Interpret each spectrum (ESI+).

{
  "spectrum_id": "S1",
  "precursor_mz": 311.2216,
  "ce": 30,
  "peakList": [[50.006,49],[94.989,65],[95.085,60,"C7H11+"],[109.101,100,"C8H13+"],[121.101,67,"C9H13+ (C9H18O4 lost)"],[123.116,75,"C9H15+ (C9H16O4 lost)"],[149.133,75],[197.073,51]]
}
Tentative composition C18H31O4+. Estimated probability 0.59. The spectrum may be mixed. It comes off at 128 s.

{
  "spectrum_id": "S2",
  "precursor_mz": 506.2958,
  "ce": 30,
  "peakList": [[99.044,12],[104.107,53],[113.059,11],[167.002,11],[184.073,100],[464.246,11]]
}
Small ions: 104.107 C5H14NO+, 99.044 C5H7O2+. Possible markers: 104.107 (choline). The spectrum may be mixed. It comes off at 129 s.

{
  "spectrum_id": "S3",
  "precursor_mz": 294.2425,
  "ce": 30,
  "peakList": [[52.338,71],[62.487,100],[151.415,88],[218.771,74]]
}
Tentative composition C18H32NO2+. A better scan would help confirm this. Much of the strong signal is not assigned to this ion. The spectrum may be mixed. It comes off at 135 s.

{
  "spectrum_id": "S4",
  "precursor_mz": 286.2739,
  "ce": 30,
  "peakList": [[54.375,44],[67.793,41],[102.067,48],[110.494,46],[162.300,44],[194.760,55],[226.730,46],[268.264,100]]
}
The ion is C17H36NO2+. A better scan would help confirm this. Much of the strong signal is not assigned to this ion. The spectrum may be mixed. It comes off at 136 s.

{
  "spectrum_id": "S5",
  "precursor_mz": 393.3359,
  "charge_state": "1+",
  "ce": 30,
  "peakList": [[50.073,44],[51.005,44],[57.070,100,"C4H9+"],[85.101,87,"C6H13+"],[88.112,76],[109.102,55,"C8H13+"],[159.197,45]]
}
Tentative composition C25H45O3+. A better scan would help confirm this. Estimated probability 0.79. The spectrum may be mixed. It comes off at 148 s.
Candidates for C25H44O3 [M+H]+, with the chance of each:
CCC(C)(C)CCCCCCc1c(O)cc(CCCCC(C)(C)C)c(O)c1O: 0.06
CCC(C)(C)CCCCCCc1c(O)c(O)cc(CCCCC(C)(C)C)c1O: 0.04
CCC(C)(C)CCCCCCc1cc(O)c(CCCCC(C)(C)C)c(O)c1O: 0.03
none of these: 0.87

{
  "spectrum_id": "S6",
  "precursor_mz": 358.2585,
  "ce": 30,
  "peakList": [[59.060,43],[88.112,100,"C5H14N+"],[123.081,51,"C8H11O+"],[180.982,45],[268.248,44]]
}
Tentative composition C19H36NO5+. This ion alone may not settle the call. Estimated probability 0.63. The spectrum may be mixed. It comes off at 148 s.

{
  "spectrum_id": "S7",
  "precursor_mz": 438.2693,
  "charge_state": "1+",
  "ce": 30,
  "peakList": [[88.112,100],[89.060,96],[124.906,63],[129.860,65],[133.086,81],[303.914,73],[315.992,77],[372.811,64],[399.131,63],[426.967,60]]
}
Tentative composition C20H40NO9+. This ion alone may not settle the call. Much of the strong signal is not assigned to this ion. The spectrum may be mixed. It comes off at 150 s.

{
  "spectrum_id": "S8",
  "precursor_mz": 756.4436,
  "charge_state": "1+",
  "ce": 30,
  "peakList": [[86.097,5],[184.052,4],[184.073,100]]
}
Small ions: 86.097 C5H12N+. Tentative formulas, best first: C39H67NO11P+ (84% of fragment height). It comes off at 153 s.

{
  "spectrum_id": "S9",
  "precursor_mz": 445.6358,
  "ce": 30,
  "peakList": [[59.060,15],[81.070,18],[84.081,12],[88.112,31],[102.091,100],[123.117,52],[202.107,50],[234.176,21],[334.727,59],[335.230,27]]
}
Small ions: 123.117 C9H15+, 102.091 C5H12NO+, 88.112 C5H14N+, 84.081 C5H10N+, 81.070 C6H9+, 59.060 C2H7N2+. The spectrum may be mixed. It comes off at 155 s.

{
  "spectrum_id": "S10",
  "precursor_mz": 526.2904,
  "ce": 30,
  "peakList": [[68.961,15],[88.112,15,"C5H14N+"],[89.059,82],[102.091,55,"C5H12NO+"],[123.116,26,"C9H15+"],[133.086,100],[177.113,30],[202.107,22,"C9H16NO4+"],[327.201,21]]
}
Likely the lipid LPE 20:3 (C25H46NO7P, [M+Na]+). This ion alone may not settle the call. Estimated probability 0.88. The spectrum may be mixed. It comes off at 172 s.

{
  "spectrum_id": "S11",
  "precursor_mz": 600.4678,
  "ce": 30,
  "peakList": [[85.101,20,"C6H13+"],[89.060,92,"C4H9O2+"],[119.085,52,"C9H11+"],[133.085,100,"C6H13O3+"],[291.128,22],[442.505,24],[478.163,20]]
}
Tentatively Polidocanol, CCCCCCCCCCCCOCCOCCOCCOCCOCCOCCOCCOCCOCCO or a related isomer (C30H62O10, [M+NH4]+). Estimated probability 0.56. It comes off at 188 s.
Candidates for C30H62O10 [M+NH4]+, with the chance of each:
Polidocanol, CCCCCCCCCCCCOCCOCCOCCOCCOCCOCCOCCOCCOCCO: 0.56
CCCCCCOCCOCCOCCOCCOCCOCCOCCOCCOCCOCCCCCC: 0.11
CCCCCCCOCCOCCOCCOCCOCCOCCOCCOCCOCCOCCCCC: 0.08
none of these: 0.25

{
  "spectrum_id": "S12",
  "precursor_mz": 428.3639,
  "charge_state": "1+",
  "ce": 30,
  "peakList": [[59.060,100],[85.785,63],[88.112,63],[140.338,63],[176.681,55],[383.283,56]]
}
Tentative composition C25H48NO4+. What was isolated is the M+2 isotope of that ion. The spectrum may be mixed. It comes off at 188 s.

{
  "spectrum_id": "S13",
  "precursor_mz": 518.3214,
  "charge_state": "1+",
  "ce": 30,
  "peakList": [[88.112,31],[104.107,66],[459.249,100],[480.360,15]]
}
The ion is C24H50NNaO7P+. The spectrum may be mixed. It comes off at 189 s.

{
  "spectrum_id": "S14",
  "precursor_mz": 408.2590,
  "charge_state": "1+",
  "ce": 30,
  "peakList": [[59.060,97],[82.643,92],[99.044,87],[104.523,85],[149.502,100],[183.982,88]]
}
Tentative composition C19H38NO8+. This ion alone may not settle the call. Much of the strong signal is not assigned to this ion. It comes off at 190 s.

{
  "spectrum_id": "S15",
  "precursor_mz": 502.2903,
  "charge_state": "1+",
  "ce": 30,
  "peakList": [[107.855,6],[120.966,76],[145.999,7],[164.008,81,"C2H8NNaO4P+"],[339.289,100,"C21H39O3+ (C2H7NNaO4P lost)"],[340.298,7],[361.267,9],[459.249,74,"C21H41NaO7P+ (C2H5N lost)"],[460.252,8],[502.289,14,"C23H46NNaO7P+ (precursor)"]]
}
Ion C23H46NNaO7P+, likely [M+Na]+ of C23H46NO7P; structure open. Likely class: Glycerophospholipids. A better scan would help confirm this. Estimated probability 0.93. It comes off at 194 s.

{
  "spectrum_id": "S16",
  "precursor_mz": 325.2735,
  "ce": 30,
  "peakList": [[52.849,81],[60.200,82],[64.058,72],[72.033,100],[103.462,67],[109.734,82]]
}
Tentative composition C20H37O3+. May be an in-source fragment. Much of the strong signal is not assigned to this ion. The spectrum may be mixed. It comes off at 195 s.

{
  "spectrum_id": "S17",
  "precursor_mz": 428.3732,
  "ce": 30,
  "peakList": [[53.904,20],[88.112,28,"C5H14N+"],[129.059,19],[309.278,100,"C20H37O2+ (C5H13NO2 lost)"],[374.938,19],[424.143,21]]
}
Tentative composition C25H50NO4+. Estimated probability 0.80. The spectrum may be mixed. It comes off at 201 s.

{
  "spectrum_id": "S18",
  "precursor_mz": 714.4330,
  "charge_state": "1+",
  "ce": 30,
  "peakList": [[86.096,4],[184.073,100,"C5H15NO4P+"]]
}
A weak lead: PS 31:4, C37H64NO10P, [M+H]+. A better scan would help confirm this. Estimated probability 0.67. It comes off at 205 s.

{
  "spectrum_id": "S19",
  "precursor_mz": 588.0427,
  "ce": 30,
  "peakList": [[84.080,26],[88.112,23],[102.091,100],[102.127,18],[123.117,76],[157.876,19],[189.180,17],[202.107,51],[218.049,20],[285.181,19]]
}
Small ions: 123.117 C9H15+, 102.127 C6H16N+, 102.091 C5H12NO+, 88.112 C5H14N+, 84.080 C5H10N+. Possible markers: 84.080 (lysine or pipecolate immonium). The spectrum may be mixed. It comes off at 208 s.

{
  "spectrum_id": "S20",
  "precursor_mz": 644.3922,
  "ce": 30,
  "peakList": [[86.097,4,"C5H12N+"],[88.113,5,"C5H14N+"],[89.060,11],[133.086,12],[184.073,100,"C5H15NO4P+"],[461.319,5],[644.396,4,"C33H59NO9P+ (precursor)"]]
}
Tentative composition C33H59NO9P+. This ion alone may not settle the call. Estimated probability 0.86. The spectrum may be mixed. It comes off at 212 s.

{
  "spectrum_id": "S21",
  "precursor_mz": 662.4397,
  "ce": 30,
  "peakList": [[86.096,3],[184.073,100,"C5H15NO4P+"],[216.123,3]]
}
Likely the lipid PS O-28:2 (C34H64NO9P, [M+H]+). Estimated probability 0.74. The spectrum may be mixed. It comes off at 216 s.

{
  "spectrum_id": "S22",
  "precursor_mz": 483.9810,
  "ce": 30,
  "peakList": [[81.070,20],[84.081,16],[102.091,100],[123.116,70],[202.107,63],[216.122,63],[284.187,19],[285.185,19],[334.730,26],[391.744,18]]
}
Small ions: 123.116 C9H15+, 102.091 C5H12NO+, 84.081 C5H10N+, 81.070 C6H9+. Possible markers: 84.081 (lysine or pipecolate immonium). The spectrum may be mixed. It comes off at 218 s.

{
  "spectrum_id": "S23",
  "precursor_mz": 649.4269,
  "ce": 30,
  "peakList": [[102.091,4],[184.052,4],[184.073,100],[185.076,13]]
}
Tentative composition C33H63NO9P+. It comes off at 221 s.

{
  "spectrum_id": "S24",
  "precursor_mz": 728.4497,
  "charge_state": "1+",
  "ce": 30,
  "peakList": [[184.052,3],[184.073,100,"C5H15NO4P+"],[185.076,5],[728.448,4,"C38H67NO10P+ (precursor)"]]
}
Ion C38H67NO10P+, likely [M+H]+ of C38H66NO10P; structure open. Estimated probability 0.71. It comes off at 221 s.

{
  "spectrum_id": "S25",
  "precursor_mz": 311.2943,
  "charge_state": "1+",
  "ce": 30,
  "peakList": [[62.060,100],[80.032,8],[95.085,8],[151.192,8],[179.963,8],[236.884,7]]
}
Tentative composition C20H39O2+. Much of the strong signal is not assigned to this ion. It comes off at 224 s.

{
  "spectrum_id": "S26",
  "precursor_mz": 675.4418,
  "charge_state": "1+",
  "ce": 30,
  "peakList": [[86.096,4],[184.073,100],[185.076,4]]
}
Tentative composition C35H65NO9P+. Likely class: Glycerophospholipids. What was isolated is the M+1 isotope of that ion. Estimated probability 0.88. It comes off at 224 s.

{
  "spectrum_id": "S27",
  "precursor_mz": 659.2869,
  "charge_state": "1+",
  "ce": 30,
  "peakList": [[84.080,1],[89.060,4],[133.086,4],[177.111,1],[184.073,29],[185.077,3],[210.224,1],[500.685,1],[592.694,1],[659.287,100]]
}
Small ions: 133.086 C6H13O3+, 89.060 C4H9O2+. It comes off at 227 s.

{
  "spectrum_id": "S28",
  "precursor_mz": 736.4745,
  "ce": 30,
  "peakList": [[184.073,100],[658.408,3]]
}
Tentative formulas, best first: C39H66N3O10+ (92% of fragment height). It comes off at 227 s.

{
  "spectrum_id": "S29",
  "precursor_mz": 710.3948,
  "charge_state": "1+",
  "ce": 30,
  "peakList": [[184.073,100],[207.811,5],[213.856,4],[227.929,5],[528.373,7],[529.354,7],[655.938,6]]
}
No confident match or formula. It comes off at 227 s.

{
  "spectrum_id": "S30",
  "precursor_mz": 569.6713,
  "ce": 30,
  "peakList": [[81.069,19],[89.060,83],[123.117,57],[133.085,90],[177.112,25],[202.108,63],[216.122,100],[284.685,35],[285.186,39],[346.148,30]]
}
Small ions: 133.085 C6H13O3+, 123.117 C9H15+, 89.060 C4H9O2+. Possible markers: 133.085 (polyethylene glycol unit), 89.060 (polyethylene glycol unit). The spectrum may be mixed. It comes off at 238 s.

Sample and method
Instrument: Thermo Orbitrap ID-X Tribrid
Study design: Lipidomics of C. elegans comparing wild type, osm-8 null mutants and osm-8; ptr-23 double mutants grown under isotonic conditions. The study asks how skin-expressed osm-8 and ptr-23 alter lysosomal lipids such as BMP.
Run type: pooled QC
Method: positive mode lipidomics, C18
Sample: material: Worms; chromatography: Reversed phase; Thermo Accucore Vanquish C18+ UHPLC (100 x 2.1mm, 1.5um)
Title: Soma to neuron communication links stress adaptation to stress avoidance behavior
